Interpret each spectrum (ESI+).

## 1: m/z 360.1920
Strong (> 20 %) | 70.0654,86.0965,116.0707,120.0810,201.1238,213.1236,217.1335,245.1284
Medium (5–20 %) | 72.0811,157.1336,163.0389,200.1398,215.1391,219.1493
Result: [M+H]+ of C19H25N3O4; probably Phe-Pro-Pro, NC(Cc1ccccc1)C(=O)N1CCCC1C(=O)N1CCCC1C(=O)O or a near isomer. Confidence 0.74. tR 2.6 min.
Chance of each structure for C19H25N3O4 [M+H]+: Phe-Pro-Pro, NC(Cc1ccccc1)C(=O)N1CCCC1C(=O)N1CCCC1C(=O)O, p=0.74; none of these, p=0.26
Peak assignments: 70.0654 C4H8N+; 72.0811 C4H10N+; 86.0965 C5H12N+; 116.0707 C5H10NO2+; 120.0810 C8H10N+; 157.1336 C8H17N2O+; 163.0389 C9H7O3+; 200.1398 C9H18N3O2+; 201.1238 C9H17N2O3+; 213.1236 C10H17N2O3+; 215.1391 C10H19N2O3+; 217.1335 C13H17N2O+; 219.1493 C13H19N2O+; 245.1284 C14H17N2O2+

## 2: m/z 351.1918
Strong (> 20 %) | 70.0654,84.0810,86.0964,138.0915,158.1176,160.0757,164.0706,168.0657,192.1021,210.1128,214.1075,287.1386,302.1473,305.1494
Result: Tentative composition C18H27N2O5+. Confidence 0.55. tR 2.6 min.
Peak assignments: 70.0654 C4H8N+; 84.0810 C5H10N+; 86.0964 C5H12N+; 138.0915 C8H12NO+; 158.1176 C8H16NO2+; 160.0757 C10H10NO+; 164.0706 C9H10NO2+; 168.0657 C8H10NO3+; 192.1021 C11H14NO2+; 210.1128 C11H16NO3+; 214.1075 C10H16NO4+; 287.1386 C16H19N2O3+ (loss of C2H8O2); 305.1494 C16H21N2O4+ (loss of C2H6O)

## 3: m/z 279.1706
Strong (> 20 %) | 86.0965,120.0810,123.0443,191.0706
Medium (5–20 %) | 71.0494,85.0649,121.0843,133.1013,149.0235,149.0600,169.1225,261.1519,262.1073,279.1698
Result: [M+H]+ of C15H22N2O3; a weak lead is H-Ile-Phe, CCC(C)C(N)C(=O)NC(Cc1ccccc1)C(=O)O or something close to it. Class: Carboxylic acids and derivatives. Confidence 0.58. tR 2.7 min.
Chance of each structure for C15H22N2O3 [M+H]+: H-Leu-Phe-OH, CC(C)CC(N)C(=O)NC(Cc1ccccc1)C(=O)O, p=0.19; H-Ile-Phe, CCC(C)C(N)C(=O)NC(Cc1ccccc1)C(=O)O, p=0.04; none of these, p=0.77
Peak assignments: 71.0494 C4H7O+; 85.0649 C5H9O+; 86.0965 C5H12N+; 120.0810 C8H10N+; 123.0443 C7H7O2+; 133.1013 C10H13+; 149.0235 C8H5O3+; 149.0600 C9H9O2+; 169.1225 C10H17O2+; 191.0706 C11H11O3+ (loss of C4H12N2); 279.1698 C15H23N2O3+ precursor

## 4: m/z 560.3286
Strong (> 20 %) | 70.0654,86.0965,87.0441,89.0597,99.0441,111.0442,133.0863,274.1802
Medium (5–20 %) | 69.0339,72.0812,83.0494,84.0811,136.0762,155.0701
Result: Ion formula C24H50NO13+; adduct and structure open. This scan alone may not settle the call. Confidence 0.95. tR 2.7 min.
Peak assignments: 69.0339 C4H5O+; 83.0494 C5H7O+; 87.0441 C4H7O2+; 89.0597 C4H9O2+; 99.0441 C5H7O2+; 111.0442 C6H7O2+; 133.0863 C6H13O3+; 155.0701 C8H11O3+; 274.1802 C17H24NO2+

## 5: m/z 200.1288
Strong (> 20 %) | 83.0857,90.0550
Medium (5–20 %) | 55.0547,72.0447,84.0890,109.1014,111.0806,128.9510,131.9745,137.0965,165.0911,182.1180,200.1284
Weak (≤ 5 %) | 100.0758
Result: Tentative composition C10H18NO3+. Confidence 0.54. tR 2.7 min.
Chance of each structure for C10H17NO3 [M+H]+: 3-(cyclohexanecarbonylamino)propanoic acid, O=C(O)CCNC(=O)C1CCCCC1, p=0.10; 2-(cyclohexanecarbonylamino)propanoic acid, CC(NC(=O)C1CCCCC1)C(=O)O, p=0.03; none of these, p=0.87
Peak assignments: 55.0547 C4H7+; 72.0447 C3H6NO+; 83.0857 C6H11+; 90.0550 C3H8NO2+; 100.0758 C5H10NO+; 109.1014 C8H13+ (loss of C2H5NO3); 111.0806 C7H11O+ (loss of C3H7NO2); 137.0965 C9H13O+ (loss of CH5NO2); 165.0911 C10H13O2+ (loss of H2O + NH3); 182.1180 C10H16NO2+ (loss of H2O); 200.1284 C10H18NO3+ precursor

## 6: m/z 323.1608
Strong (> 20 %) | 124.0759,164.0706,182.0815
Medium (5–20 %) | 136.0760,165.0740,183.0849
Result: Tentative composition C16H23N2O5+. Confidence 0.51. tR 2.7 min.
Peak assignments: 124.0759 C7H10NO+; 136.0760 C8H10NO+; 164.0706 C9H10NO2+; 182.0815 C9H12NO3+

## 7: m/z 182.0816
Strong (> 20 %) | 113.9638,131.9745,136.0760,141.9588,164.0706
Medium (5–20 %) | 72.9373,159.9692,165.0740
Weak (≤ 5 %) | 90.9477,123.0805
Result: Tentative composition C9H12NO3+. Much of the strong signal is not assigned to this ion. tR 2.7 min.

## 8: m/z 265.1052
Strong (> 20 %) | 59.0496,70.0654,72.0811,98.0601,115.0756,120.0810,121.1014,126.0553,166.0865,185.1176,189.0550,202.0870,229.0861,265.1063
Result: Low-mass fragments fit 126.0553 C6H8NO2+, 121.1014 C9H13+, 120.0810 C8H10N+, 115.0756 C6H11O2+, 98.0601 C5H8NO+, 72.0811 C4H10N+, 70.0654 C4H8N+, 59.0496 C3H7O+. Commonly read as 120.0810 (phenylalanine immonium), 70.0654 (proline immonium), though other structures fit. tR 2.7 min.

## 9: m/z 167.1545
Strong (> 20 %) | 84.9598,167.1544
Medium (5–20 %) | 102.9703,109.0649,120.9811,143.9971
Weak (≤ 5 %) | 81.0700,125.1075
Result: Tentative composition C10H19N2+. This spectrum alone may not be enough to confirm it. Much of the strong signal is not assigned to this ion. tR 2.7 min.

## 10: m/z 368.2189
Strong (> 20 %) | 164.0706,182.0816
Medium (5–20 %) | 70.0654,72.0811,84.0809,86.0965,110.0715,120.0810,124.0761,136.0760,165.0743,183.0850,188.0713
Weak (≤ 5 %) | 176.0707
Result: Low-mass fragments fit 136.0760 C8H10NO+, 124.0761 C7H10NO+, 120.0810 C8H10N+, 110.0715 C5H8N3+, 86.0965 C5H12N+, 84.0809 C5H10N+, 72.0811 C4H10N+, 70.0654 C4H8N+. Commonly read as 86.0965 (leucine or isoleucine immonium), though other structures fit. tR 2.7 min.

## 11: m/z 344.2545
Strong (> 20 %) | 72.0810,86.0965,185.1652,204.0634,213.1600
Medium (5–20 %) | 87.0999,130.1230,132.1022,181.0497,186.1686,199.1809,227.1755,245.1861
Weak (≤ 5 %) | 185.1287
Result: [M+H]+ of C17H33N3O4; a weak lead is Val-Leu-Ile, CCC(C)C(NC(=O)C(CC(C)C)NC(=O)C(N)C(C)C)C(=O)O or something close to it. Confidence 0.51. tR 2.7 min.
Chance of each structure for C17H33N3O4 [M+H]+: Val-Ile-Ile, CCC(C)C(NC(=O)C(NC(=O)C(N)C(C)C)C(C)CC)C(=O)O, p=0.06; Val-Ile-Leu, CCC(C)C(NC(=O)C(N)C(C)C)C(=O)NC(CC(C)C)C(=O)O, p=0.04; Val-Leu-Ile, CCC(C)C(NC(=O)C(CC(C)C)NC(=O)C(N)C(C)C)C(=O)O, p=0.03; none of these, p=0.87
Peak assignments: 72.0810 C4H10N+; 86.0965 C5H12N+; 130.1230 C7H16NO+; 132.1022 C6H14NO2+; 181.0497 C9H9O4+; 185.1287 C9H17N2O2+; 185.1652 C10H21N2O+; 199.1809 C11H23N2O+; 213.1600 C11H21N2O2+; 227.1755 C12H23N2O2+; 245.1861 C12H25N2O3+ (loss of C5H9NO)

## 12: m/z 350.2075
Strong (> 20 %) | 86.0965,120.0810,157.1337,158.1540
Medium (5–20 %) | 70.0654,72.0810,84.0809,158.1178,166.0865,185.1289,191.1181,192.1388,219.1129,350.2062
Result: [M+H]+ of C18H27N3O4; a weak lead is Ala-Ile-Phe, CCC(C)C(NC(=O)C(C)N)C(=O)NC(Cc1ccccc1)C(=O)O or something close to it. Confidence 0.50. tR 2.7 min.
Peak assignments: 70.0654 C4H8N+; 72.0810 C4H10N+; 84.0809 C5H10N+; 86.0965 C5H12N+; 120.0810 C8H10N+; 157.1337 C8H17N2O+; 158.1178 C8H16NO2+; 158.1540 C9H20NO+; 166.0865 C9H12NO2+; 185.1289 C9H17N2O2+; 191.1181 C11H15N2O+; 192.1388 C12H18NO+; 219.1129 C12H15N2O2+; 350.2062 C18H28N3O4+ precursor

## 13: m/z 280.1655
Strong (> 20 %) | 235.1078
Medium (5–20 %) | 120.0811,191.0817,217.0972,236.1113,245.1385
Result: Tentative composition C14H22N3O3+. Confidence 0.86. tR 2.8 min.
Peak assignments: 120.0811 C8H10N+; 191.0817 C10H11N2O2+ (loss of C4H11NO); 217.0972 C12H13N2O2+ (loss of C2H9NO); 235.1078 C12H15N2O3+ (loss of C2H7N)

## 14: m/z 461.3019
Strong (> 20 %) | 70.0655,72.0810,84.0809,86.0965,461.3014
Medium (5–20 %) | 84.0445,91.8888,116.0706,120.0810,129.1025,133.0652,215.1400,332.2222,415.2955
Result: Tentative composition C26H41N2O5+. This scan alone may not settle the call. Confidence 0.56. tR 2.8 min.
Peak assignments: 70.0655 C4H8N+; 72.0810 C4H10N+; 84.0445 C4H6NO+; 84.0809 C5H10N+; 86.0965 C5H12N+; 116.0706 C5H10NO2+; 120.0810 C8H10N+; 129.1025 C6H13N2O+; 133.0652 C9H9O+; 215.1400 C10H19N2O3+; 332.2222 C20H30NO3+; 415.2955 C25H39N2O3+ (loss of CH2O2); 461.3014 C26H41N2O5+ precursor

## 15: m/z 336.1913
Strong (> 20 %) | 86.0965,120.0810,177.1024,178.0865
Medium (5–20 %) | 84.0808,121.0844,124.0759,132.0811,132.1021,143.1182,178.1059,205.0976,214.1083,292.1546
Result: [M+H]+ of C17H25N3O4; a weak lead is Gly-Leu-Phe, CC(C)CC(NC(=O)CN)C(=O)NC(Cc1ccccc1)C(=O)O or something close to it. Confidence 0.51. tR 2.8 min.
Chance of each structure for C17H25N3O4 [M+H]+: Gly-Leu-Phe, CC(C)CC(NC(=O)CN)C(=O)NC(Cc1ccccc1)C(=O)O, p=0.28; Gly-Phe-Leu, CC(C)CC(NC(=O)C(Cc1ccccc1)NC(=O)CN)C(=O)O, p=0.05; Gly-Phe-Ile, CCC(C)C(NC(=O)C(Cc1ccccc1)NC(=O)CN)C(=O)O, p=0.05; Gly-Ile-Phe, CCC(C)C(NC(=O)CN)C(=O)NC(Cc1ccccc1)C(=O)O, p=0.05; none of these, p=0.57
Peak assignments: 84.0808 C5H10N+; 86.0965 C5H12N+; 120.0810 C8H10N+; 124.0759 C7H10NO+; 132.0811 C9H10N+; 132.1021 C6H14NO2+; 143.1182 C7H15N2O+; 177.1024 C10H13N2O+; 178.0865 C10H12NO2+; 205.0976 C11H13N2O2+; 214.1083 C10H16NO4+; 292.1546 C16H22NO4+ (loss of CH4N2)

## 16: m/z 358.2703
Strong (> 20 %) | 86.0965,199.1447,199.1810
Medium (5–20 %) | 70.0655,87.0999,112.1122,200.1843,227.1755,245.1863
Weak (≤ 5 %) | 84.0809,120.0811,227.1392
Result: Likely formula C18H35N3O4 ([M+H]+, ion C18H36N3O4+). Confidence 0.95. tR 2.8 min.
Chance of each structure for C18H35N3O4 [M+H]+: Leu-leu-leu, CC(C)CC(N)C(=O)NC(CC(C)C)C(=O)NC(CC(C)C)C(=O)O, p=0.15; Ile-Ile-Ile, CCC(C)C(N)C(=O)NC(C(=O)NC(C(=O)O)C(C)CC)C(C)CC, p=0.04; none of these, p=0.81
Peak assignments: 70.0655 C4H8N+; 84.0809 C5H10N+; 86.0965 C5H12N+; 112.1122 C7H14N+; 120.0811 C8H10N+; 199.1447 C10H19N2O2+; 199.1810 C11H23N2O+; 227.1392 C11H19N2O3+; 227.1755 C12H23N2O2+; 245.1863 C12H25N2O3+

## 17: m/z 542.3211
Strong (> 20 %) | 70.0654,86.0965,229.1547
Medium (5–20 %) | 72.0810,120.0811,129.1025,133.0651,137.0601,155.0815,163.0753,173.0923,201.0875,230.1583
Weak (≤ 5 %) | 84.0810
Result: Tentative composition C25H44N5O8+. Confidence 0.90. tR 2.8 min.
Peak assignments: 70.0654 C4H8N+; 72.0810 C4H10N+; 84.0810 C5H10N+; 86.0965 C5H12N+; 120.0811 C8H10N+; 129.1025 C6H13N2O+; 133.0651 C9H9O+; 137.0601 C8H9O2+; 155.0815 C7H11N2O2+; 163.0753 C10H11O2+; 173.0923 C7H13N2O3+; 201.0875 C8H13N2O4+; 229.1547 C11H21N2O3+

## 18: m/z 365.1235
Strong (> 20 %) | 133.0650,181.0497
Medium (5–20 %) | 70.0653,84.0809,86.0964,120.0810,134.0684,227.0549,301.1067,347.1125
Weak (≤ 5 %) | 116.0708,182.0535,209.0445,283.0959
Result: Neutral losses: H2O to 347.1125, CH2O2 + H2O to 301.1067. Low-mass fragments fit 120.0810 C8H10N+, 86.0964 C5H12N+, 84.0809 C5H10N+, 70.0653 C4H8N+. tR 2.9 min.

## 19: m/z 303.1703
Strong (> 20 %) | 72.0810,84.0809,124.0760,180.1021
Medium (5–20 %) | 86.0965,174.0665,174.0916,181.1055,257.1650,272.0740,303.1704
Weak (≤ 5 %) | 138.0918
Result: Tentative composition C17H23N2O3+. This spectrum alone may not be enough to confirm it. Confidence 0.73. tR 2.9 min.
Chance of each structure for C17H22N2O3 [M+H]+: CCC1=C(C)C(=O)NC1=Cc1[nH]c(C)c(CCC(=O)O)c1C, p=0.13; CCC1=C(CC)C(=Cc2[nH]cc(CCC(=O)O)c2C)NC1=O, p=0.03; none of these, p=0.84
Peak assignments: 72.0810 C4H10N+; 84.0809 C5H10N+; 86.0965 C5H12N+; 124.0760 C7H10NO+; 138.0918 C8H12NO+; 174.0916 C11H12NO+; 180.1021 C10H14NO2+; 257.1650 C16H21N2O+ (loss of CH2O2); 303.1704 C17H23N2O3+ precursor

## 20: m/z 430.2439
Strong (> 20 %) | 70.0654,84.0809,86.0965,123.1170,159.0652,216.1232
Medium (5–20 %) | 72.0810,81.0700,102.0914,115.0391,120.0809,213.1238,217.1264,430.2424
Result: Tentative composition C21H36NO8+. Confidence 0.58. tR 2.9 min.
Chance of each structure for C21H35NO8 [M+H]+: CC1(C)CC(OC(=O)CCCC(=O)O)CC(C)(C)N1CCOC(=O)CCCC(=O)O (in silico), p=0.14; none of these, p=0.86
Peak assignments: 70.0654 C4H8N+; 72.0810 C4H10N+; 81.0700 C6H9+; 84.0809 C5H10N+; 86.0965 C5H12N+; 102.0914 C5H12NO+; 115.0391 C5H7O3+; 120.0809 C8H10N+; 123.1170 C9H15+; 159.0652 C7H11O4+; 216.1232 C10H18NO4+; 430.2424 C21H36NO8+ precursor

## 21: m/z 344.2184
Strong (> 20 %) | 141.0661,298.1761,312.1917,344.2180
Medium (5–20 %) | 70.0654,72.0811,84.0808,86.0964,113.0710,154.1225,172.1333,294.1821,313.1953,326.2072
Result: Tentative composition C16H30N3O5+. Confidence 0.57. tR 2.9 min.
Peak assignments: 70.0654 C4H8N+; 72.0811 C4H10N+; 84.0808 C5H10N+; 86.0964 C5H12N+; 113.0710 C5H9N2O+; 141.0661 C6H9N2O2+; 154.1225 C9H16NO+; 172.1333 C9H18NO2+; 294.1821 C15H24N3O3+ (loss of CH6O2); 298.1761 C14H24N3O4+ (loss of C2H6O); 312.1917 C15H26N3O4+ (loss of CH4O); 326.2072 C16H28N3O4+ (loss of H2O); 344.2180 C16H30N3O5+ precursor

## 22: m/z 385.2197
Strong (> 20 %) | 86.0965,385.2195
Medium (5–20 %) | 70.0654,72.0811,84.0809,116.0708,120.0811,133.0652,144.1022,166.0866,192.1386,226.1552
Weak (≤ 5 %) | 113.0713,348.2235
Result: Low-mass fragments fit 166.0866 C9H12NO2+, 144.1022 C7H14NO2+, 120.0811 C8H10N+, 116.0708 C5H10NO2+, 113.0713 C5H9N2O+, 86.0965 C5H12N+, 84.0809 C5H10N+, 72.0811 C4H10N+, 70.0654 C4H8N+. Commonly read as 120.0811 (phenylalanine immonium), 84.0809 (lysine or pipecolate immonium), 70.0654 (proline immonium), though other structures fit. Tentative formulas, best first: C16H29N6O5+ (score 0.23, explains 96%). tR 2.9 min.

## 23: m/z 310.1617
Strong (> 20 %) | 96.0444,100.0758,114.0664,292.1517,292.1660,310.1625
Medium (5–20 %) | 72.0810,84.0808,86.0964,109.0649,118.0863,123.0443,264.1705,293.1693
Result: Tentative composition C14H25NNaO5+. This ion alone may not settle the call. Confidence 0.90. tR 2.9 min.
Peak assignments: 72.0810 C4H10N+; 84.0808 C5H10N+; 86.0964 C5H12N+; 96.0444 C5H6NO+; 100.0758 C5H10NO+; 109.0649 C7H9O+; 118.0863 C5H12NO2+; 123.0443 C7H7O2+; 292.1517 C14H23NNaO4+ (loss of H2O); 310.1625 C14H25NNaO5+ precursor

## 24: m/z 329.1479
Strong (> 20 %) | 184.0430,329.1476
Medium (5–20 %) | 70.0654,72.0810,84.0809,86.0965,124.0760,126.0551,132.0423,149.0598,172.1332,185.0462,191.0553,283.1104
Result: Tentative composition C16H22N2NaO4+. This scan alone may not settle the call. tR 2.9 min.

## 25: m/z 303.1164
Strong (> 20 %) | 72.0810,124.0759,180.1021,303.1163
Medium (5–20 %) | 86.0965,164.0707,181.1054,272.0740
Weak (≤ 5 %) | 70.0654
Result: Tentative composition C16H19N2O2S+. Confidence 0.54. tR 2.9 min.
Peak assignments: 70.0654 C4H8N+; 72.0810 C4H10N+; 86.0965 C5H12N+; 124.0759 C7H10NO+; 164.0707 C9H10NO2+; 180.1021 C10H14NO2+; 272.0740 C15H14NO2S+ (loss of CH5N); 303.1163 C16H19N2O2S+ precursor

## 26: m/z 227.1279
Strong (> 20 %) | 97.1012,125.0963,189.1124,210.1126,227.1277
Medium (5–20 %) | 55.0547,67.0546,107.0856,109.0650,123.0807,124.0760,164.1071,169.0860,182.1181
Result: Low-mass fragments fit 164.1071 C10H14NO+, 125.0963 C8H13O+, 123.0807 C8H11O+, 109.0650 C7H9O+, 107.0856 C8H11+, 97.1012 C7H13+, 67.0546 C5H7+, 55.0547 C4H7+. tR 2.9 min.

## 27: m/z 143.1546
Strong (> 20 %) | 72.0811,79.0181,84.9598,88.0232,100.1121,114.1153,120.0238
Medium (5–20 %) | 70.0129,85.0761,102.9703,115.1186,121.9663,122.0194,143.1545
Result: Likely formula C8H18N2 ([M+H]+, ion C8H19N2+). Much of the strong signal is not assigned to this ion. tR 2.9 min.

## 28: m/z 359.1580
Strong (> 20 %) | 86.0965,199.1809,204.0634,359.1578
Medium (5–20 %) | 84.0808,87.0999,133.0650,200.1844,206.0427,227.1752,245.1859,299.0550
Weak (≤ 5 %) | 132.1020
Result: Likely formula C17H24N2O5 ([M+Na]+, ion C17H24N2NaO5+). Confidence 0.76. tR 2.9 min.
Peak assignments: 84.0808 C5H10N+; 86.0965 C5H12N+; 132.1020 C6H14NO2+; 133.0650 C9H9O+; 204.0634 C9H11NNaO3+; 206.0427 C8H9NNaO4+; 359.1578 C17H24N2NaO5+ precursor

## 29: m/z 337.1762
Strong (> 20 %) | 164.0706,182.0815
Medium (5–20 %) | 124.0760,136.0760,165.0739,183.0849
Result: Likely formula C17H24N2O5 ([M+H]+, ion C17H25N2O5+). This scan alone may not settle the call. Confidence 0.75. tR 3.0 min.
Peak assignments: 124.0760 C7H10NO+; 136.0760 C8H10NO+; 164.0706 C9H10NO2+; 182.0815 C9H12NO3+

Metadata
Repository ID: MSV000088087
